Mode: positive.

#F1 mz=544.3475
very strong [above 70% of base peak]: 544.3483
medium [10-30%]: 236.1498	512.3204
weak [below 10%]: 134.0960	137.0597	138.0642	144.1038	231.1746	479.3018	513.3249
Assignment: Losses from the precursor: CH4O to 512.3204. No formula scored well. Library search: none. Retention 3.2 min.

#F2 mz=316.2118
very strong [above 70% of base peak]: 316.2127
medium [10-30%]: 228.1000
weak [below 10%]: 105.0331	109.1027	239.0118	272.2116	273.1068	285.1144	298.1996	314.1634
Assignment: Tentative composition C16H30NO5+. Retention 2.8 min.

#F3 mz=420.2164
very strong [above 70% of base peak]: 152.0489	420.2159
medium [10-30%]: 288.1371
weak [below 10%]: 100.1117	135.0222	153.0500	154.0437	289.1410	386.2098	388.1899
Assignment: Fragments with one fitting formula: 100.1117 C6H14N+. Tentative formulas, best first: C18H34N3O6S+ (83% of fragment height). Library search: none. Retention 2.8 min.

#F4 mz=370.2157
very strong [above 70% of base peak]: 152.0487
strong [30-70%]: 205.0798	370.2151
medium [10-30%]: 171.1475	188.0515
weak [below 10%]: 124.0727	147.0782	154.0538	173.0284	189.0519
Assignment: Tentative composition C21H28N3O3+. A better scan would help confirm this. Retention 2.9 min.

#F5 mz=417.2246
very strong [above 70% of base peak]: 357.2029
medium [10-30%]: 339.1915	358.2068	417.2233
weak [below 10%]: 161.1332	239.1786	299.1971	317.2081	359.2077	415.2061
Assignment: C22H34NaO6+; most likely C22H34O6 as [M+Na]+. No structure assigned. A better scan would help confirm this. Confidence 0.90. Retention 4.0 min.
Peak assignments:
- 417.2233: C22H34NaO6+ (precursor)
- 357.2029: C20H30NaO4+ (C2H4O2 lost)
- 317.2081: C18H30NaO3+ (C4H4O3 lost)
- 299.1971: C18H28NaO2+ (C4H6O4 lost)
- 161.1332: C12H17+

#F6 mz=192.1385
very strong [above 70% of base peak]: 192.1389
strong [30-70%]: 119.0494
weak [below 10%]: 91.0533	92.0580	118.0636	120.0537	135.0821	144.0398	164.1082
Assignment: The ion is C12H18NO+. A better scan would help confirm this. Confidence 0.98. Retention 3.2 min.
Peak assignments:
- 192.1389: C12H18NO+ (precursor)
- 119.0494: C8H7O+ (C4H11N lost)

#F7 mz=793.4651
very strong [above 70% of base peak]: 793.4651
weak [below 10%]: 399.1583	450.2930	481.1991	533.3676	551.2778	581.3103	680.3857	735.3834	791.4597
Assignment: Tentative composition C41H66N6NaO6S+. A better scan would help confirm this. Confidence 0.87. Retention 3.0 min.
Peak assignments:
- 793.4651: C41H66N6NaO6S+ (precursor)
- 481.1991: C22H30N6NaO3S+
Possible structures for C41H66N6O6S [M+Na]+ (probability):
- CCC(C)C(C(CC(=O)N1CCCC1C(OC)C(C)C(=O)NC(Cc1ccccc1)c1nccs1)OC)N(C)C(=O)C(NC(=O)C(NC)C(C)C)C(C)C, p=42%
- CCC(C)C(C(CC(=O)N1CCCC1C(OC)C(C)C(=O)NC(Cc1ccccc1)c1nccs1)OC)N(C)C(=O)C(NC(=O)C(C)(C)CNC)C(C)C, p=12%
- other, p=46%

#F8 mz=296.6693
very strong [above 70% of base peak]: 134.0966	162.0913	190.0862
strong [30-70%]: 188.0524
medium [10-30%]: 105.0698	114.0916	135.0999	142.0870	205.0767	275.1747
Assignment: No formula scored well. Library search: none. Retention 3.1 min.

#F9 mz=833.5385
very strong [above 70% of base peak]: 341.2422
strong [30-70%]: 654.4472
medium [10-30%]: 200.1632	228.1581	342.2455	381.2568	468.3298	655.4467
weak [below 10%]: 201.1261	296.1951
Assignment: C43H73N6O10+; most likely C43H72N6O10 as [M+H]+. No structure assigned. Likely class: Carboxylic acids and derivatives. Confidence 0.86. Retention 4.5 min.
Peak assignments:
- 468.3298: C21H46N3O8+

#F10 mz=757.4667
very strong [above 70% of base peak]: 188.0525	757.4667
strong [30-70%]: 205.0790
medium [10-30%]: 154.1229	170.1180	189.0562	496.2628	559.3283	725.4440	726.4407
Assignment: Tentatively CCC(C)C(C(CC(=O)N1CCCC1C(OC)C(C)C(=O)NC(Cc1ccccc1)c1nccs1)OC)N(C)C(=O)C(NC(=O)C(N)C(C)C)C(C)C or a related isomer (C40H64N6O6S, [M+H]+). Confidence 0.51. Retention 3.0 min.
Peak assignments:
- 757.4667: C40H65N6O6S+ (precursor)
- 725.4440: C39H61N6O5S+ (CH4O lost)
- 205.0790: C11H13N2S+
- 188.0525: C11H10NS+
- 170.1180: C9H16NO2+
- 154.1229: C9H16NO+
Possible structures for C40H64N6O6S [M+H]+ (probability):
- CCC(C)C(C(CC(=O)N1CCCC1C(OC)C(C)C(=O)NC(Cc1ccccc1)c1nccs1)OC)N(C)C(=O)C(NC(=O)C(C)(C)NC)C(C)C, p=18%
- CCC(C)C(C(CC(=O)N1CCCC1C(OC)C(C)C(=O)NC(Cc1ccccc1)c1nccs1)OC)N(C)C(=O)C(NC(=O)C(C)(C)CN)C(C)C, p=7%
- CCC(C)C(C(CC(=O)N1CCCC1C(OC)C(C)C(=O)NC(Cc1ccccc1)c1nccs1)OC)N(C)C(=O)C(NC(=O)C(N)C(C)C)C(C)C, p=4%
- other, p=71%

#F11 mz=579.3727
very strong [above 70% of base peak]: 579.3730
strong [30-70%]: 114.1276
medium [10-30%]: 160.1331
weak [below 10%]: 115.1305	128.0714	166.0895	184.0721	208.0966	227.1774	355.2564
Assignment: C30H51N4O7+; most likely C30H50N4O7 as [M+H]+. No structure assigned. Likely class: Peptidomimetics. Confidence 0.71. Retention 3.0 min.
Peak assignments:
- 579.3730: C30H51N4O7+ (precursor)
- 355.2564: C14H35N4O6+
- 227.1774: C12H23N2O2+
- 208.0966: C11H14NO3+
- 184.0721: C7H10N3O3+
- 160.1331: C8H18NO2+
- 128.0714: C6H10NO2+
- 114.1276: C7H16N+

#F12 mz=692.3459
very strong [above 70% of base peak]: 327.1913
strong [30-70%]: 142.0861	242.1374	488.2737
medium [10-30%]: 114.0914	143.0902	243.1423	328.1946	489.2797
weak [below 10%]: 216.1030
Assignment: Tentative composition C37H50N5O6S+. Another ion of the same compound would help confirm this. Confidence 0.65. Retention 4.1 min.
Peak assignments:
- 242.1374: C10H18N4O3+•
- 216.1030: C13H14NO2+
- 142.0861: C7H12NO2+
- 114.0914: C6H12NO+

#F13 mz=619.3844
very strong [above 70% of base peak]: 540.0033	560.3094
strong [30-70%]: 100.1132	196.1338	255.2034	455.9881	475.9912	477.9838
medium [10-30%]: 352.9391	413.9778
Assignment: Losses from the precursor: C3H9N to 560.3094. Fragments with one fitting formula: 100.1132 C6H14N+. No formula scored well. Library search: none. Retention 3.5 min.

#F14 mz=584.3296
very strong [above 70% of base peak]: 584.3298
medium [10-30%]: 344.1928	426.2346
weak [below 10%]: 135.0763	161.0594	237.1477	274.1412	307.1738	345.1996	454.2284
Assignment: Tentative composition C30H47N3NaO7+. A better scan would help confirm this. Confidence 0.72. Retention 5.0 min.
Peak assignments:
- 584.3298: C30H47N3NaO7+ (precursor)
- 345.1996: C14H30N2NaO6+
- 161.0594: C10H9O2+
- 135.0763: C4H11N2O3+

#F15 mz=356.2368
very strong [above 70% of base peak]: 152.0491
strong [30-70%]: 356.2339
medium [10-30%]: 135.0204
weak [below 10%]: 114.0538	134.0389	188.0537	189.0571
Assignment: Tentative formulas, best first: C18H34N3O2S+ (91% of fragment height). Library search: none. Retention 3.4 min.

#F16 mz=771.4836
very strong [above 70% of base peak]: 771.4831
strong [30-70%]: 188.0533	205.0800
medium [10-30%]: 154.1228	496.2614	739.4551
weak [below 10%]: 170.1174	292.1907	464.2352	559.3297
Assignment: C41H67N6O6S+; most likely C41H66N6O6S as [M+H]+. No structure assigned. Likely class: Peptidomimetics. Confidence 0.98. Retention 3.0 min.
Peak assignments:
- 771.4831: C41H67N6O6S+ (precursor)
- 739.4551: C40H63N6O5S+ (CH4O lost)
- 292.1907: C17H26NO3+
- 205.0800: C11H13N2S+
- 188.0533: C11H10NS+
- 170.1174: C9H16NO2+
- 154.1228: C9H16NO+
Possible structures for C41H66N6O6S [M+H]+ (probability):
- CCC(C)C(C(CC(=O)N1CCCC1C(OC)C(C)C(=O)NC(Cc1ccccc1)c1nccs1)OC)N(C)C(=O)C(NC(=O)C(NC)C(C)C)C(C)C, p=30%
- CCC(C)C(C(CC(=O)N1CCCC1C(OC)C(C)C(=O)NC(Cc1ccccc1)c1nccs1)OC)N(C)C(=O)C(NC(=O)C(C)(C)CNC)C(C)C, p=4%
- other, p=66%

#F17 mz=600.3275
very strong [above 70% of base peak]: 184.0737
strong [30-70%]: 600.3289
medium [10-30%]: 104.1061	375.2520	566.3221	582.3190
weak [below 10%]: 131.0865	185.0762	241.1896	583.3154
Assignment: Likely the lipid PC 22:5;O (C30H50NO9P, [M+H]+). Confidence 0.77. Retention 3.4 min.
Peak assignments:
- 600.3289: C30H51NO9P+ (precursor)
- 582.3190: C30H49NO8P+ (H2O lost)
- 375.2520: C23H35O4+
- 184.0737: C5H15NO4P+
- 131.0865: C10H11+

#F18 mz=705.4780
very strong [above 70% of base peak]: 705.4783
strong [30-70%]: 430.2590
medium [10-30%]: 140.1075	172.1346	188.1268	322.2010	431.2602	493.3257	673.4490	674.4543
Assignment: Fragments with one fitting formula: 172.1346 C9H18NO2+. No formula scored well. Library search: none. Retention 3.1 min.

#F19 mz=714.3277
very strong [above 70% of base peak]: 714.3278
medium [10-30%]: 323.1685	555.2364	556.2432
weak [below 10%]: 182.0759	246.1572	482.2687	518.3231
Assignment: Tentative composition C40H45N5NaO6+. Confidence 0.52. Retention 4.1 min.
Peak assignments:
- 714.3278: C40H45N5NaO6+ (precursor)
- 555.2364: C33H32N4NaO3+ (C7H13NO3 lost)
- 323.1685: C13H24N4NaO4+

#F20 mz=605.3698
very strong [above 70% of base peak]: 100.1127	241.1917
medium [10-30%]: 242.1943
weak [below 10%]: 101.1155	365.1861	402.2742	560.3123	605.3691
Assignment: Likely Belamide A, COC1=CC(=O)N(C(=O)C(Cc2ccccc2)N(C)C(=O)C(C(C)C)N(C)C(=O)C(C(C)C)N(C)C)C1Cc1ccccc1 or a close isomer (C35H48N4O5, [M+H]+). Confidence 0.74. Retention 3.3 min.
Peak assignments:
- 605.3691: C35H49N4O5+ (precursor)
- 241.1917: C13H25N2O2+
- 100.1127: C6H14N+
Possible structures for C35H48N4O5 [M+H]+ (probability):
- Belamide A, COC1=CC(=O)N(C(=O)C(Cc2ccccc2)N(C)C(=O)C(C(C)C)N(C)C(=O)C(C(C)C)N(C)C)C1Cc1ccccc1, p=74%
- other, p=26%

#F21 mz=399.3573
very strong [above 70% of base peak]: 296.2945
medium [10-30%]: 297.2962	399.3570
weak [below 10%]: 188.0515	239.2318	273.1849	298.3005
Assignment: Likely pendecamaine, CCCCCCCCCCCCCCCC(=O)NCCC[N+](C)(C)CC(=O)[O-] or a close isomer (C23H46N2O3, [M+H]+). Likely class: Carboxylic acids and derivatives. Confidence 0.80. Retention 5.0 min.
Peak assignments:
- 399.3570: C23H47N2O3+ (precursor)
- 296.2945: C19H38NO+ (C4H9NO2 lost)
Possible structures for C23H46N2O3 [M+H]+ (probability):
- pendecamaine, CCCCCCCCCCCCCCCC(=O)NCCC[N+](C)(C)CC(=O)[O-], p=80%
- other, p=20%

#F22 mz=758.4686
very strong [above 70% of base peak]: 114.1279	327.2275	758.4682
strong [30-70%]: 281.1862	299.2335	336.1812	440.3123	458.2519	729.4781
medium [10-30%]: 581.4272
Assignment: Tentative composition C40H64N5O9+. Confidence 0.51. Retention 3.1 min.
Peak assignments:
- 758.4682: C40H64N5O9+ (precursor)
- 458.2519: C21H36N3O8+
- 440.3123: C23H42N3O5+
- 299.2335: C16H31N2O3+
- 281.1862: C15H25N2O3+
- 114.1279: C7H16N+

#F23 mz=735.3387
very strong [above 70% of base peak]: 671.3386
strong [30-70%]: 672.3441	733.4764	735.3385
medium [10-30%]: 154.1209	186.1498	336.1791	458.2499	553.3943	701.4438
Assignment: Tentative composition C37H52N4NaO8S+. Another ion of the same compound would help confirm this. Confidence 0.71. Retention 3.3 min.
Peak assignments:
- 735.3385: C37H52N4NaO8S+ (precursor)
- 553.3943: C36H49N4O+ (CH3NaO7S lost)
- 186.1498: C10H20NO2+
- 154.1209: C7H17NNaO+

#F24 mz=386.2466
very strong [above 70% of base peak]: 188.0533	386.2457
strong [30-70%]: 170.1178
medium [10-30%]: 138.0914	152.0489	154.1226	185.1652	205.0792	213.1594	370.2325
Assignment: Tentative formulas, best first: C19H36N3O3S+ (84% of fragment height). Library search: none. Retention 3.0 min.

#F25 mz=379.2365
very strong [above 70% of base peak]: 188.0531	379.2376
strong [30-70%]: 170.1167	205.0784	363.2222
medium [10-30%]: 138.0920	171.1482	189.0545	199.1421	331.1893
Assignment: No formula scored well. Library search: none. Retention 2.9 min.

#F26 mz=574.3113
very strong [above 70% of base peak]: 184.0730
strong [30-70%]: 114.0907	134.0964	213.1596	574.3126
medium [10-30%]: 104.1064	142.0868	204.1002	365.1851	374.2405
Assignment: Fragments with one fitting formula: 134.0964 C9H12N+, 104.1064 C5H14NO+. No formula scored well. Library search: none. Retention 3.2 min.

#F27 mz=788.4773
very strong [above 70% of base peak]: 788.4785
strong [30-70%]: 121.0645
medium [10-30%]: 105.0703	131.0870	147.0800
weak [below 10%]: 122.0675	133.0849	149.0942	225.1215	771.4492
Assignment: Tentative composition C40H70NO14+. A better scan would help confirm this. Confidence 0.79. Retention 3.8 min.
Peak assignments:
- 788.4785: C40H70NO14+ (precursor)
- 147.0800: C10H11O+
- 131.0870: C10H11+
- 121.0645: C8H9O+
- 105.0703: C8H9+

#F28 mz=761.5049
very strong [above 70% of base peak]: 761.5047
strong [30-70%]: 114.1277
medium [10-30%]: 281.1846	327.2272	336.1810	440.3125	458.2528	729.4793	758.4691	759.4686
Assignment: Losses from the precursor: CH4O to 729.4793. Fragments with one fitting formula: 114.1277 C7H16N+. No formula scored well. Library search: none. Retention 3.1 min.

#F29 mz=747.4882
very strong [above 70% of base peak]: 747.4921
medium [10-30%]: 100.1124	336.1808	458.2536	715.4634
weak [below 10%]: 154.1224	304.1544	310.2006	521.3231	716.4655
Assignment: Tentatively Symplostatin 3, CCC(C)C(C(CC(=O)N1CCCC1C(OC)C(C)C(=O)OC(Cc1ccccc1)C(=O)O)OC)N(C)C(=O)C(NC(=O)C(C(C)C)N(C)C)C(C)C or a related isomer (C40H66N4O9, [M+H]+). Likely class: Peptidomimetics. Confidence 0.62. Retention 3.1 min.
Peak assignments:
- 747.4921: C40H67N4O9+ (precursor)
- 715.4634: C39H63N4O8+ (CH4O lost)
- 336.1808: C18H26NO5+
- 304.1544: C17H22NO4+
- 154.1224: C9H16NO+
- 100.1124: C6H14N+
Possible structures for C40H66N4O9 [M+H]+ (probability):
- Symplostatin 3, CCC(C)C(C(CC(=O)N1CCCC1C(OC)C(C)C(=O)OC(Cc1ccccc1)C(=O)O)OC)N(C)C(=O)C(NC(=O)C(C(C)C)N(C)C)C(C)C, p=62%
- other, p=38%

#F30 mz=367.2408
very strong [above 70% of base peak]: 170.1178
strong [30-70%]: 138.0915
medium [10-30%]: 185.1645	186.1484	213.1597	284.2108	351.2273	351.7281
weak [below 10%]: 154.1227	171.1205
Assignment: Tentative formulas, best first: C20H35N2O2S+ (63% of fragment height). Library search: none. Retention 3.1 min.

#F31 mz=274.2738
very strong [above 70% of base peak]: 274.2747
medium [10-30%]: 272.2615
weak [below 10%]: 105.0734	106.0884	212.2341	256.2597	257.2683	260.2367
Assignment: The ion is C16H36NO2+. Retention 3.3 min.

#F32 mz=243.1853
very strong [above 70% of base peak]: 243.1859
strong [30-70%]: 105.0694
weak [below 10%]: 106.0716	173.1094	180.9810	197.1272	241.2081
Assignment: Tentative composition C16H23N2+. Another ion of the same compound would help confirm this. Confidence 0.78. Retention 2.9 min.
Peak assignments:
- 243.1859: C16H23N2+ (precursor)
- 105.0694: C8H9+ (C8H14N2 lost)

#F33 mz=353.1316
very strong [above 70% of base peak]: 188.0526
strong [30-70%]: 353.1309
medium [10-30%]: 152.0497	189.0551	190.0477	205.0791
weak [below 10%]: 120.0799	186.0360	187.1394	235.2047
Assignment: C20H21N2O2S+; most likely C20H20N2O2S as [M+H]+. No structure assigned. Confidence 0.71. Retention 3.4 min.
Peak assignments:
- 353.1309: C20H21N2O2S+ (precursor)
- 205.0791: C11H13N2S+ (C9H8O2 lost)
- 188.0526: C11H10NS+ (C9H11NO2 lost)
- 152.0497: C11H6N+

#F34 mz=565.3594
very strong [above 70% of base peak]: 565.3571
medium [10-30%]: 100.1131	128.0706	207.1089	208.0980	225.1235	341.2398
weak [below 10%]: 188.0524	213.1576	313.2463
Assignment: Fragments with one fitting formula: 100.1131 C6H14N+. No formula scored well. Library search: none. Retention 3.0 min.

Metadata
Species: Cyanobacteria
Instrument: maXis
Data set: Cyanobacteria Plate 32 33 34
Accession: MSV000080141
